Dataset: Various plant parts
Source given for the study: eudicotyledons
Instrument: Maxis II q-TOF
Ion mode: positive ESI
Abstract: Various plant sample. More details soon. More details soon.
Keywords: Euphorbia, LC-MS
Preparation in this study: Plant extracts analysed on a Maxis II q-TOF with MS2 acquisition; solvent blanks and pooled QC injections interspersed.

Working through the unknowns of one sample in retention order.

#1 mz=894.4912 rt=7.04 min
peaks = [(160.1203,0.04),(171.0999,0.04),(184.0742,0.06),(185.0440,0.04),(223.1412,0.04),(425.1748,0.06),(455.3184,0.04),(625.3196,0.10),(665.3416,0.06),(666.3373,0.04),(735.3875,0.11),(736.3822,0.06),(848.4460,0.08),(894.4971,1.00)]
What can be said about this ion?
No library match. No formula scored well. Losses from the precursor: C2H6O to 848.4460.

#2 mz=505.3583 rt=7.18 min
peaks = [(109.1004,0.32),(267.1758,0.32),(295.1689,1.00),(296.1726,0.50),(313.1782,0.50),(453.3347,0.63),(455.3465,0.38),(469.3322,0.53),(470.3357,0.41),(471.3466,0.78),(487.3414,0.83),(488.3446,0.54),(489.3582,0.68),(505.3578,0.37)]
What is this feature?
Tentative composition C30H49O6+. Another ion of the same compound would help confirm this.

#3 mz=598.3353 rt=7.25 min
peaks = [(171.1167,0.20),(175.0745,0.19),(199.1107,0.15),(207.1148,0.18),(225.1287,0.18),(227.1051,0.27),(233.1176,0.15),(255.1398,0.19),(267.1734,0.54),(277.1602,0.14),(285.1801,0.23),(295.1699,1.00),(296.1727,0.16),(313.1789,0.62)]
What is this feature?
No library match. Ranked ion formulas (unconfirmed): C27H53NO11P+ (100% of fragment height); C32H49NNaO8+ (100% of fragment height).

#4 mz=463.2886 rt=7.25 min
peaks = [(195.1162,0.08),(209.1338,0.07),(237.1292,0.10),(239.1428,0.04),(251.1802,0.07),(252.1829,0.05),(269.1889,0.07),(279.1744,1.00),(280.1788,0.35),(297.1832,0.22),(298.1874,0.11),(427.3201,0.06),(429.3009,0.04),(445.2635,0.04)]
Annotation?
Tentative composition C26H40NO6+. What was isolated is the M+1 isotope of that ion.

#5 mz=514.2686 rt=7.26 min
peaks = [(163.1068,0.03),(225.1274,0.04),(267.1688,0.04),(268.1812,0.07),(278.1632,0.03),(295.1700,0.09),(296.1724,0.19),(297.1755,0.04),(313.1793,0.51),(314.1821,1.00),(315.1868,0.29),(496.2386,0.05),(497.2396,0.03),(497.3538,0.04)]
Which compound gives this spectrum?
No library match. Ranked ion formulas (unconfirmed): C31H36N3O4+ (90% of fragment height).

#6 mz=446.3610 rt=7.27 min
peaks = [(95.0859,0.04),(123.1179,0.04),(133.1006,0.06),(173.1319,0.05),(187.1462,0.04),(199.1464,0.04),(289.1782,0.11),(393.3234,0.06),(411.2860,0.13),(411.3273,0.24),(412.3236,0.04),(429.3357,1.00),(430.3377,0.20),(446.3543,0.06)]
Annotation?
Peaks explained: 429.3357 C28H45O3+, 411.3273 C28H43O2+. Tentative composition C28H48NO3+.

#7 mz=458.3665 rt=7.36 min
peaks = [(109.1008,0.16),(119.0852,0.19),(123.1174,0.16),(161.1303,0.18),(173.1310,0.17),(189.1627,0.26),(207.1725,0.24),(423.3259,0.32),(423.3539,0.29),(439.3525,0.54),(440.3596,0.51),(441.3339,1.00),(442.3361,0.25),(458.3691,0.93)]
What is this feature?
Tentative composition C30H49O3+. What was isolated is the M+1 isotope of that ion.

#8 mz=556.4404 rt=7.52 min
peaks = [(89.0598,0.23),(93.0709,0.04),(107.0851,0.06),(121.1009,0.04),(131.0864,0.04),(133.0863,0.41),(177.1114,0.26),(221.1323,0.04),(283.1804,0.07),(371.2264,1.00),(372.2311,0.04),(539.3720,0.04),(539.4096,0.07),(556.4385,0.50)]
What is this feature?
Main product ions: 371.2264 C16H35O9+, 177.1114 C8H17O4+, 89.0598 C4H9O2+. Tentatively Octaethylene glycol monododecyl ether, CCCCCCCCCCCCOCCOCCOCCOCCOCCOCCOCCOCCO or a related isomer (C28H58O9, [M+NH4]+). Likely class: Organooxygen compounds.
Possible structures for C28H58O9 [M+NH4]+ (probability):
  40% Octaethylene glycol monododecyl ether, CCCCCCCCCCCCOCCOCCOCCOCCOCCOCCOCCOCCO
  60% something else

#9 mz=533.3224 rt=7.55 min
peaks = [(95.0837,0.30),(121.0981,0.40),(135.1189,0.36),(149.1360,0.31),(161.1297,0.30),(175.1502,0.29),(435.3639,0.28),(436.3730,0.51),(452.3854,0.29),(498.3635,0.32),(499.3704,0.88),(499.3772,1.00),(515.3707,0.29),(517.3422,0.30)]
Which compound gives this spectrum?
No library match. No formula scored well.

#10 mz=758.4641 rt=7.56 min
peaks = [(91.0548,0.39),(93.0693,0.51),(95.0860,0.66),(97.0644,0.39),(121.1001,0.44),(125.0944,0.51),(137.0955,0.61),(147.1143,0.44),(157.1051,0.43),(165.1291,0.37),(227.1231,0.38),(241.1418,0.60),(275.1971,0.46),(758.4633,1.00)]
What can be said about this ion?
Tentative composition C39H68NO13+. A better scan would help confirm this.

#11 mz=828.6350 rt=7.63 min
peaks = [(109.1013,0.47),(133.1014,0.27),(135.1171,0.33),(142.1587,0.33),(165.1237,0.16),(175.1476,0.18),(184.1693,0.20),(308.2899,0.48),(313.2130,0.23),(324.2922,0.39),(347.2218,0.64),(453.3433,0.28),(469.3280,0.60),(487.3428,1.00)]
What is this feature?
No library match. No formula scored well. Low-mass fragments fit 142.1587 C9H20N+.

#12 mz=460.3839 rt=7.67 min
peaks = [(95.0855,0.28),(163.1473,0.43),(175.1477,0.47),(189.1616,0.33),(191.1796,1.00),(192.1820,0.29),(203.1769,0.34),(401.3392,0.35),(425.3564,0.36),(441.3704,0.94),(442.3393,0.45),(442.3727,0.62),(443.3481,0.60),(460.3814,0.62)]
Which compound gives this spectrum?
Ion C29H50NO3+, likely [M+NH4]+ of C29H46O3; structure open. A better scan would help confirm this.

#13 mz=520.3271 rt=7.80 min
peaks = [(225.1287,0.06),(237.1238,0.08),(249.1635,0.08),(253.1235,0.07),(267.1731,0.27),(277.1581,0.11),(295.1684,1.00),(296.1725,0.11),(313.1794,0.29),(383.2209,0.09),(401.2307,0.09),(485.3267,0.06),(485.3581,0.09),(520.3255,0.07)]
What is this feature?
Fragment formulas: 401.2307 C24H33O5+, 313.1794 C20H25O3+, 277.1581 C20H21O+, 267.1731 C19H23O+, 253.1235 C17H17O2+, 249.1635 C19H21+. Tentative composition C29H46NO7+. Much of the strong signal is not assigned to this ion.

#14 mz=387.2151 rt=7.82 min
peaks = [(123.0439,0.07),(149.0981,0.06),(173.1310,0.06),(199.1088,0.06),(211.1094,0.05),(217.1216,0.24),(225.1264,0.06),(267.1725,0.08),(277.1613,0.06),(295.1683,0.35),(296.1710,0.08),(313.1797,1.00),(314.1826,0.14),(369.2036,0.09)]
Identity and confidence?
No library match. Ranked ion formulas (unconfirmed): C21H32NaO5+ (96% of fragment height).

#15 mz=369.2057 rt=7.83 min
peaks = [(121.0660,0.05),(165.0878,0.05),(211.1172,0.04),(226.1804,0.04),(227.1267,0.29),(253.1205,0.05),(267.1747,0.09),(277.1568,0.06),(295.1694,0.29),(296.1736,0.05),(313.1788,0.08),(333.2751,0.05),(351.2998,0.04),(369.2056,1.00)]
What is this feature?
Fragment formulas: 313.1788 C20H25O3+, 295.1694 C20H23O2+, 277.1568 C20H21O+, 267.1747 C19H23O+, 253.1205 C17H17O2+, 227.1267 C12H19O4+. Tentative composition C23H29O4+.

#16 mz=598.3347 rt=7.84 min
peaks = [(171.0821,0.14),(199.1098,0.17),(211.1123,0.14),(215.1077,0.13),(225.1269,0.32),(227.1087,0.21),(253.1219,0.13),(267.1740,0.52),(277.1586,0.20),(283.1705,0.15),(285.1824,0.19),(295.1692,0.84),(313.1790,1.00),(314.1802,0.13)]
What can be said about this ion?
Fragment formulas: 313.1790 C20H25O3+, 295.1692 C20H23O2+, 267.1740 C19H23O+. Tentative composition C34H48NO8+.

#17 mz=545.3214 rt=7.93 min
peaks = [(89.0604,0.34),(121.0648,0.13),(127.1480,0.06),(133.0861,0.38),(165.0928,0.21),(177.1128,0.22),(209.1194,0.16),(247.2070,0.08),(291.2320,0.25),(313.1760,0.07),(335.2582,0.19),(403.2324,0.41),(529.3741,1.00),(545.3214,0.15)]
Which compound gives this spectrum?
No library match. No formula scored well. Low-mass fragments fit 127.1480 C9H19+, 89.0604 C4H9O2+. Commonly read as 89.0604 (polyethylene glycol unit), though other structures fit.

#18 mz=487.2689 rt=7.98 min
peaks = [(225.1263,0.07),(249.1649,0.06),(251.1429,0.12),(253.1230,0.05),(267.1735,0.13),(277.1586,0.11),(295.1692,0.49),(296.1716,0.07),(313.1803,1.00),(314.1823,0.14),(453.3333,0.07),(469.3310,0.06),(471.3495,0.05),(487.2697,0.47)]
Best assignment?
Fragments: 313.1803 C20H25O3+, 295.1692 C20H23O2+, 267.1735 C19H23O+. Tentative composition C28H39O7+.

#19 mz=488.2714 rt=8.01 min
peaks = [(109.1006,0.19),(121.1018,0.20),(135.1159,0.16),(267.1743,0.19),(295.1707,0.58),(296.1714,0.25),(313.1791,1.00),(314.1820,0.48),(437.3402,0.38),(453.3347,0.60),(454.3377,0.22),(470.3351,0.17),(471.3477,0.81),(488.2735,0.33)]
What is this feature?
Tentative composition C28H39O7+. What was isolated is the M+1 isotope of that ion.

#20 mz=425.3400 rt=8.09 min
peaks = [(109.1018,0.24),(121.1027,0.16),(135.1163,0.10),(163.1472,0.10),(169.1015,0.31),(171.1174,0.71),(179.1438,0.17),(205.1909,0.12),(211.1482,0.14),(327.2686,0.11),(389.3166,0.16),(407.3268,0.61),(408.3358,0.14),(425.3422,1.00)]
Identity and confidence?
Fragments: 407.3268 C29H43O+, 171.1174 C13H15+, 169.1015 C13H13+, 109.1018 C8H13+. Tentative composition C29H45O2+.
Possible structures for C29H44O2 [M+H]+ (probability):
  13% 25-Nor-5(10)-dehydroisokarounidiol, CC1(CO)CCC2(C)CCC3(C)c4ccc5c(c4CCC3(C)C2C1)CCC(O)C5(C)C
  87% something else

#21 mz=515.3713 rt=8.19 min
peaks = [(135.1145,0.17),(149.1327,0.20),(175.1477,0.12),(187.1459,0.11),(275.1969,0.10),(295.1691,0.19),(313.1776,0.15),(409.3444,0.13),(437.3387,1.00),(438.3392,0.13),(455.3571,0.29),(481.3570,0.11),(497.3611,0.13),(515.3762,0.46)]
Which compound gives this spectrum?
Main product ions: 497.3611 C32H49O4+, 437.3387 C30H45O2+, 409.3444 C29H45O+, 313.1776 C20H25O3+. Tentative composition C32H51O5+.
Possible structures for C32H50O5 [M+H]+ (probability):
  11% 3-O-Acetyloleanderolide, CC(=O)OC1CCC2(C)C(CCC3(C)C2CC(O)C24OC(=O)C5(CCC(C)(C)CC52)CCC34C)C1(C)C
  89% something else

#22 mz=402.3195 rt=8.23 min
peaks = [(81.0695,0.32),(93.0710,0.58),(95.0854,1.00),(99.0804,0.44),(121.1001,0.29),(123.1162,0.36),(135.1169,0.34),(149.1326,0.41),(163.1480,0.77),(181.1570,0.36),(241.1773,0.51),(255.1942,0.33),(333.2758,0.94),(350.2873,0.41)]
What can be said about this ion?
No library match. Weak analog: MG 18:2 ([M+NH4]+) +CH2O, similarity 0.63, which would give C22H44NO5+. Ranked ion formulas (unconfirmed): C22H44NO5+ (80% of fragment height). If C22H44NO5+: peaks explained: 241.1773 C14H25O3+, 99.0804 C6H11O+, 95.0854 C7H11+, 93.0710 C7H9+.

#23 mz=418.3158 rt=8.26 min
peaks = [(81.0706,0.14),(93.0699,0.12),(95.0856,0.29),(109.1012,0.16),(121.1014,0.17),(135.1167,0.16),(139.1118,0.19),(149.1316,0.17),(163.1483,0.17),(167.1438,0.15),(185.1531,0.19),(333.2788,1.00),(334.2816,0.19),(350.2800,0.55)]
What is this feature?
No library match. Ranked ion formulas (unconfirmed): C22H44NO6+ (95% of fragment height). Low-mass fragments fit 81.0706 C6H9+.

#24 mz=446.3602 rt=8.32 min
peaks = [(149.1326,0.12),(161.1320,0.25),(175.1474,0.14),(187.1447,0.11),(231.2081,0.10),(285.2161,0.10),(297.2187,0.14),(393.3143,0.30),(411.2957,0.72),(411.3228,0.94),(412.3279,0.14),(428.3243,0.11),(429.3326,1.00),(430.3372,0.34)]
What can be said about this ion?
Main product ions: 429.3326 C28H45O3+, 411.3228 C28H43O2+, 393.3143 C28H41O+. Tentative composition C28H48NO3+. Likely class: Steroids and steroid derivatives.

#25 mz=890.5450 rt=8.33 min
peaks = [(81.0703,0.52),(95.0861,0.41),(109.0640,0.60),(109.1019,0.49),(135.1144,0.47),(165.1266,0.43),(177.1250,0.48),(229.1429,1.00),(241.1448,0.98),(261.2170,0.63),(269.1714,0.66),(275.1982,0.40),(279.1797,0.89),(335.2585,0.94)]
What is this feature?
Tentative composition C45H80NO16+. A better scan would help confirm this.

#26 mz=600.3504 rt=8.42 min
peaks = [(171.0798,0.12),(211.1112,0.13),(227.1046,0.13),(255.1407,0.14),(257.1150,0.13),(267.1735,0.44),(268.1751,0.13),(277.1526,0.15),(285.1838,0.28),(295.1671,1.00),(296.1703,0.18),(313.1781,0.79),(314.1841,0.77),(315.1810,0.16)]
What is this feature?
Tentative composition C32H51NNaO8+. Another ion of the same compound would help confirm this.

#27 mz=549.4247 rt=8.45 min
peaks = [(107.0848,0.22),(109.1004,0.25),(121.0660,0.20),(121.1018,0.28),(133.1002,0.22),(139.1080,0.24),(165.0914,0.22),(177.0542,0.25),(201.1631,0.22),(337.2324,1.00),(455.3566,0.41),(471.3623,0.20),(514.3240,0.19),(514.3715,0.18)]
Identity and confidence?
The ion is C32H57N2O5+. Another ion of the same compound would help confirm this.

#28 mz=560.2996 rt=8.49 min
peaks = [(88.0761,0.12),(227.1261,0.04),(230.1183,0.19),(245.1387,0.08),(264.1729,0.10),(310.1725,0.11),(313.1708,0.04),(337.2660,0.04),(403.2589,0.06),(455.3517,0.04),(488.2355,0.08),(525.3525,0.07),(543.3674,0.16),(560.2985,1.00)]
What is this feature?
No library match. No formula scored well. Low-mass fragments fit 88.0761 C4H10NO+.

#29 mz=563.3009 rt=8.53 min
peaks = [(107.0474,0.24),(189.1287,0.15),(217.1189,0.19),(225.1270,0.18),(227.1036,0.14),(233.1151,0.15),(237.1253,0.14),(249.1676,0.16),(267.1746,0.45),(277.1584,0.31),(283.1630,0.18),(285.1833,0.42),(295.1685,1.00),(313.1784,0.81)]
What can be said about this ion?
Fragments: 313.1784 C20H25O3+, 295.1685 C20H23O2+, 285.1833 C19H25O2+, 267.1746 C19H23O+. Tentative composition C34H43O7+.
